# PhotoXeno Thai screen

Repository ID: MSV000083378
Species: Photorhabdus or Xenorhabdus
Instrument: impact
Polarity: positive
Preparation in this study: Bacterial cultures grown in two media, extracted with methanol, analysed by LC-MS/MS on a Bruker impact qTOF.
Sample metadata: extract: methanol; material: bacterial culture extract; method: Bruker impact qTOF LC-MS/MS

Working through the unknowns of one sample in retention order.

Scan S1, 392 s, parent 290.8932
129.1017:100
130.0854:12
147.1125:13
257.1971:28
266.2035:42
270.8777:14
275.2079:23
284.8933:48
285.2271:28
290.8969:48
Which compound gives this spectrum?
Unassigned.

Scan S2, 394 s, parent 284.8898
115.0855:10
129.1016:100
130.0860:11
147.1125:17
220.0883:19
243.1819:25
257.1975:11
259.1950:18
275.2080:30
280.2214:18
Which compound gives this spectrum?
Not annotated.

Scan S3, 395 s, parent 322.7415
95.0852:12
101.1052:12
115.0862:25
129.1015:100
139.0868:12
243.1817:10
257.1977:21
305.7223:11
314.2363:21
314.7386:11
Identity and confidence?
Fragments with one fitting formula: 115.0862 C5H11N2O+, 101.1052 C5H13N2+.

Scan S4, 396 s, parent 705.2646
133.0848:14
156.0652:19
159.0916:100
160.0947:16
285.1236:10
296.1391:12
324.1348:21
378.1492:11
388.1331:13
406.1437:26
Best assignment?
Likely formula C35H40N6O8S ([M+H]+, ion C35H41N6O8S+). This scan alone may not settle the call. Confidence 0.77.
Annotated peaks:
- 156.0652 = C7H10NO3+
- 159.0916 = C10H11N2+

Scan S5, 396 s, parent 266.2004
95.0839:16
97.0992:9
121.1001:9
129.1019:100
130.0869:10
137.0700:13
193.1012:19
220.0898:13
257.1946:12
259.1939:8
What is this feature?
No annotation.

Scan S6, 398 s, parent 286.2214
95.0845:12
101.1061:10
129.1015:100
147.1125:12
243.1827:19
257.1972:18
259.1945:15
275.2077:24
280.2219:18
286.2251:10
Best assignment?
Fragments with one fitting formula: 101.1061 C5H13N2+.

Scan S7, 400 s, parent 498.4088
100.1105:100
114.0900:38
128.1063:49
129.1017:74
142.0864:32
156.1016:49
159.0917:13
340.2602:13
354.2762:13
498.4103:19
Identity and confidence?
Fragments with one fitting formula: 100.1105 C6H14N+.

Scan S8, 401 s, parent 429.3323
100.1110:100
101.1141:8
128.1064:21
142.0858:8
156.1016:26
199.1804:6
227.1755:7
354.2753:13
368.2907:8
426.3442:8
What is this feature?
Tentative formulas, best first: C23H45N2O5+ 0.11. Fragments with one fitting formula: 100.1110 C6H14N+.

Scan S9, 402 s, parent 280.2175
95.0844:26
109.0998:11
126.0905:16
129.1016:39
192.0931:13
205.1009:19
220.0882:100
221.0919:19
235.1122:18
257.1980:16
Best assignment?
Unassigned.

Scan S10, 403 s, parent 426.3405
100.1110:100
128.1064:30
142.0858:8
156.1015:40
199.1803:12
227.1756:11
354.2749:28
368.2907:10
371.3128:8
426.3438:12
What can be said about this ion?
Fragments with one fitting formula: 100.1110 C6H14N+.

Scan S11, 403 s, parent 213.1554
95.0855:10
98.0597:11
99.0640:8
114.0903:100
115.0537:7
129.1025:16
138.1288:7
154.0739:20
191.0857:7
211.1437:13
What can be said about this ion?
Fragments with one fitting formula: 138.1288 C9H16N+.

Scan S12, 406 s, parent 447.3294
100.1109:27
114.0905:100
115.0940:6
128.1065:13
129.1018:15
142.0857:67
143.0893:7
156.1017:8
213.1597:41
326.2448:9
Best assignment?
[M+H]+ of C25H42N4O3; a weak lead is CNC(C(=O)NC(C(=O)N(C)C(C(=O)NCCc1ccccc1)C(C)C)C(C)C)C(C)C or something close to it. This scan alone may not settle the call. Confidence 0.51.
Annotated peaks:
- 100.1109 = C6H14N+
- 114.0905 = C6H12NO+
- 128.1065 = C7H14NO+
- 129.1018 = C6H13N2O+
- 142.0857 = C7H12NO2+
- 156.1017 = C8H14NO2+
- 213.1597 = C11H21N2O2+
Structure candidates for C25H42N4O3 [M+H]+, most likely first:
- CNC(C(=O)NC(C(=O)N(C)C(C(=O)NCCc1ccccc1)C(C)C)C(C)C)C(C)C, p=0.36
- CC(C)C(N)C(=O)N(C)C(C(=O)N(C)C(C(=O)NCCc1ccccc1)C(C)C)C(C)C (in silico), p=0.04
- none of these, p=0.60

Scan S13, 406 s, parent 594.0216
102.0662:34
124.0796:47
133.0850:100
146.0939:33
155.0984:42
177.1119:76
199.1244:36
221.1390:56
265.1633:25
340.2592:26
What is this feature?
No confident match or formula.

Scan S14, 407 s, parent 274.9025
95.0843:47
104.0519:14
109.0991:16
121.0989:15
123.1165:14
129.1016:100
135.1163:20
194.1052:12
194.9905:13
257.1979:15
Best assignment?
Unassigned.

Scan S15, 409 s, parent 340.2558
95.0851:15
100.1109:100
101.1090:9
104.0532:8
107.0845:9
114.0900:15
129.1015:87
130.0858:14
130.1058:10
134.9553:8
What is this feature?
Ion formula probably C18H34N3O3+. Another ion of the same compound would help confirm this. Confidence 0.51.
Annotated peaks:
- 95.0851 = C7H11+
- 100.1109 = C6H14N+
- 107.0845 = C8H11+
- 114.0900 = C6H12NO+
- 129.1015 = C6H13N2O+
- 130.0858 = C6H12NO2+

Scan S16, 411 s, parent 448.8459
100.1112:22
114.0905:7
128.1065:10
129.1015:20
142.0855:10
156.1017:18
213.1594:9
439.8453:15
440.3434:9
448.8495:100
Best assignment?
Fragments with one fitting formula: 100.1112 C6H14N+.

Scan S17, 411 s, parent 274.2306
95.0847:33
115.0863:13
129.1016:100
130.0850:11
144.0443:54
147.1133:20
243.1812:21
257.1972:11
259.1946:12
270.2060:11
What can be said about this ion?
No confident match or formula.

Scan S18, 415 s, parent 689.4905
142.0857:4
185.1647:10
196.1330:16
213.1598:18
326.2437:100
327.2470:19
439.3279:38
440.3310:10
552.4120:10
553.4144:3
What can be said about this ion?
Likely formula C37H64N6O6 ([M+H]+, ion C37H65N6O6+). Confidence 0.71.
Annotated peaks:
- 142.0857 = C7H12NO2+
- 185.1647 = C10H21N2O+
- 196.1330 = C11H18NO2+
- 213.1598 = C11H21N2O2+
Structure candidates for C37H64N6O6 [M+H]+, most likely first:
- CNC(C(=O)NC(C(=O)N(C)C(C(=O)N(C)C(C(=O)N(C)C(C(=O)NCCc1ccc(O)cc1)C(C)C)C(C)C)C(C)C)C(C)C)C(C)C, p=0.08
- CNC(C(=O)NC(C(=O)N(C)C(C(=O)N(C)C(C(=O)N(C)C(C(=O)NCC(O)c1ccccc1)C(C)C)C(C)C)C(C)C)C(C)C)C(C)C, p=0.07
- CNC(C(=O)NC(C(=O)N(C)C(C(=O)N(C)C(C(=O)N(C)C(C(=O)NCCc1ccccc1O)C(C)C)C(C)C)C(C)C)C(C)C)C(C)C (in silico), p=0.05
- CNC(C(=O)NC(C(=O)N(C)C(C(=O)N(C)C(C(=O)N(C)C(C(=O)NCCc1cccc(O)c1)C(C)C)C(C)C)C(C)C)C(C)C)C(C)C (in silico), p=0.03
- none of these, p=0.77

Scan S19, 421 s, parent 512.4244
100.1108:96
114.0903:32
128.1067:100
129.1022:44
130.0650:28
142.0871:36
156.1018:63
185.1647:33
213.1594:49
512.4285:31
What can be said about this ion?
Fragments with one fitting formula: 142.0871 C7H12NO2+, 100.1108 C6H14N+.

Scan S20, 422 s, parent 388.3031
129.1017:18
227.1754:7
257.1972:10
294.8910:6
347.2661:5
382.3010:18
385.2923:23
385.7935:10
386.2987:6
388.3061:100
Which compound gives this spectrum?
Unknown.

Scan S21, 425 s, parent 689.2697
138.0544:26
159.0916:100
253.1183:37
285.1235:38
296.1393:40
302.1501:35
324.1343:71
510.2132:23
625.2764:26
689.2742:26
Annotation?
Ion formula probably C35H41N6O7S+. Confidence 0.59.
Annotated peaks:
- 138.0544 = C7H8NO2+
- 159.0916 = C10H11N2+
- 689.2742 = C35H41N6O7S+ (precursor)

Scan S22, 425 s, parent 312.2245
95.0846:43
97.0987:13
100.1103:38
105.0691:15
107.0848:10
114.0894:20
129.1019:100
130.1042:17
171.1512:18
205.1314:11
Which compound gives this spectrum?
Tentative formulas, best first: C16H30N3O3+ 0.08. Fragments with one fitting formula: 100.1103 C6H14N+, 97.0987 C7H13+.

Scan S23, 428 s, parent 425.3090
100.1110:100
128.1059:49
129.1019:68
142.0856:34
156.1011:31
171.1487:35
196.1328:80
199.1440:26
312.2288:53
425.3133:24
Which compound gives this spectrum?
Fragments with one fitting formula: 100.1110 C6H14N+.

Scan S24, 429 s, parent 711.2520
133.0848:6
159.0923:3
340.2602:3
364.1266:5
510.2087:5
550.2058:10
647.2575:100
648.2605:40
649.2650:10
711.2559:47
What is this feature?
Tentative formulas, best first: C27H43N4O18+ 0.12.

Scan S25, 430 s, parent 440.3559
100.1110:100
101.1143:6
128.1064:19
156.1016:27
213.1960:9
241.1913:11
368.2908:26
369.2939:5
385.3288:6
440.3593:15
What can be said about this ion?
Fragments with one fitting formula: 100.1110 C6H14N+.

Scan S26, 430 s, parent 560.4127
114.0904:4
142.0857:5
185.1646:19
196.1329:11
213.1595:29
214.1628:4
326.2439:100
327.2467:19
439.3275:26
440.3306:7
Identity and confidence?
[M+H]+ of C31H53N5O4; a weak lead is CNC(C(=O)NC(C(=O)N(C)C(C(=O)N(C)C(C(=O)NCCc1ccccc1)C(C)C)C(C)C)C(C)C)C(C)C or something close to it. Likely class: Carboxylic acids and derivatives. Confidence 0.55.
Annotated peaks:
- 142.0857 = C7H12NO2+
- 185.1646 = C10H21N2O+
- 196.1329 = C11H18NO2+
- 213.1595 = C11H21N2O2+
Structure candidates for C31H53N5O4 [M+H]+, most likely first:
- CNC(C(=O)NC(C(=O)N(C)C(C(=O)N(C)C(C(=O)NCCc1ccccc1)C(C)C)C(C)C)C(C)C)C(C)C, p=0.55
- CC(C)C(N)C(=O)N(C)C(C(=O)N(C)C(C(=O)N(C)C(C(=O)NCCc1ccccc1)C(C)C)C(C)C)C(C)C (in silico), p=0.04
- none of these, p=0.41

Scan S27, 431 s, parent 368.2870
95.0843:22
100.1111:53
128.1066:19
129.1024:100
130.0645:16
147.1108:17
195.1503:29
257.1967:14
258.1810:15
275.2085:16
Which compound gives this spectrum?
Tentative formulas, best first: C20H38N3O3+ 0.20. Fragments with one fitting formula: 100.1111 C6H14N+.

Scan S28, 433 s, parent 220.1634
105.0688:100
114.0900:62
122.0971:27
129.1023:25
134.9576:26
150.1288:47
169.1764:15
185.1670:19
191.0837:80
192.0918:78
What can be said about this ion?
Losses from the precursor: C3H9NO2 to 129.1023.

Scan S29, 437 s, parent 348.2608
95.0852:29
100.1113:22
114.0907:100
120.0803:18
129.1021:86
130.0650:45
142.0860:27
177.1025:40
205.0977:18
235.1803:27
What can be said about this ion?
Tentative formulas, best first: C20H34N3O2+ 0.12. Fragments with one fitting formula: 100.1113 C6H14N+.

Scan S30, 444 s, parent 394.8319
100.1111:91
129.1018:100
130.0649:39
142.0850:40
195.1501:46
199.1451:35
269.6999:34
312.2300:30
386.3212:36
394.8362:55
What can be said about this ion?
Fragments with one fitting formula: 100.1111 C6H14N+.
